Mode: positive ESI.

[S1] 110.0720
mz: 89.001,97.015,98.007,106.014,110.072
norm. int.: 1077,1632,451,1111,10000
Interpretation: Best ion formula, uncertain: C5H8N3+. A better scan would help confirm this. Elutes at 10.0 min.

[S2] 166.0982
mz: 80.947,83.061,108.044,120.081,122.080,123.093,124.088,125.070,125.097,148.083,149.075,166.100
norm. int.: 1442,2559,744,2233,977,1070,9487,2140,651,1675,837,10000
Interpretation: Precursor loses C2H2O to 124.088, HNCO to 123.093. Candidate ion formulas, none certain: C8H12N3O+, score 0.75. If right, neutral C8H11N3O, [M+H]+. If C8H12N3O+: fragment formulas: 125.070 C6H9N2O+, 123.093 C7H11N2+, 108.044 C6H6NO+, 83.061 C4H7N2+. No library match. Elutes at 10.0 min.

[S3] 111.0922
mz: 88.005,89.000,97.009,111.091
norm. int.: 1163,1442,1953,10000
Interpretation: Best ion formula, uncertain: C6H11N2+. A better scan would help confirm this. Elutes at 9.9 min.

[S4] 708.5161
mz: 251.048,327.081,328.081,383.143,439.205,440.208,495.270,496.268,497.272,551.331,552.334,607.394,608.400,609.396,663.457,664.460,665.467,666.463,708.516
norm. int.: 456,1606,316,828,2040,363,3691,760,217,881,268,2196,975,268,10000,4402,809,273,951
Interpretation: Precursor loses C2H7N to 663.457. Candidate ion formulas, none certain: C37H75NO9P+, score 0.23. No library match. Elutes at 9.9 min.

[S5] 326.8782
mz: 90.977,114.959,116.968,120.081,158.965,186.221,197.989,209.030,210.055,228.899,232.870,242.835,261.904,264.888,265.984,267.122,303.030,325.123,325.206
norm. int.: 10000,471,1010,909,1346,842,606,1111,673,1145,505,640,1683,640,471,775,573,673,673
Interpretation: Reads as salt cluster ion (C2H6O6Cl2Na4K+). A better scan would help confirm this. (p = 0.92). Elutes at 9.9 min.

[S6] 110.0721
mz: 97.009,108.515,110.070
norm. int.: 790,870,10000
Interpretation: The ion is C5H8N3+. A better scan would help confirm this. Elutes at 10.0 min.

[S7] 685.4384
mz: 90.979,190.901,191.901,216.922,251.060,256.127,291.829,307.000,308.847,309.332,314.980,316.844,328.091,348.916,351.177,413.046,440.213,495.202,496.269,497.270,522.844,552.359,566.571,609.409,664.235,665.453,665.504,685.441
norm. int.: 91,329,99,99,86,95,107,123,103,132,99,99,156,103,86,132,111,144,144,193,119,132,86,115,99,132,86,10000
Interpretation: Best ion formula, uncertain: C42H63NaO4P+. This ion alone may not settle the call. Elutes at 9.8 min.

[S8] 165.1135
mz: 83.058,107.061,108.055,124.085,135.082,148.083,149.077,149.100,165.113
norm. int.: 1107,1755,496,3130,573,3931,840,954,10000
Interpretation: Best ion formula, uncertain: C8H13N4+. A better scan would help confirm this. Elutes at 10.0 min.

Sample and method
Organism listed for the study: Escherichia coli
Acquired on: maXis 4G
Preparation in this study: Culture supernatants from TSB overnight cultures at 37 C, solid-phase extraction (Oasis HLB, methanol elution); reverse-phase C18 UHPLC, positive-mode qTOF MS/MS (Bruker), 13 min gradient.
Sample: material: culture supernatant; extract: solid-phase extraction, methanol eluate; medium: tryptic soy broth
Data set: AMG Bloom Attack
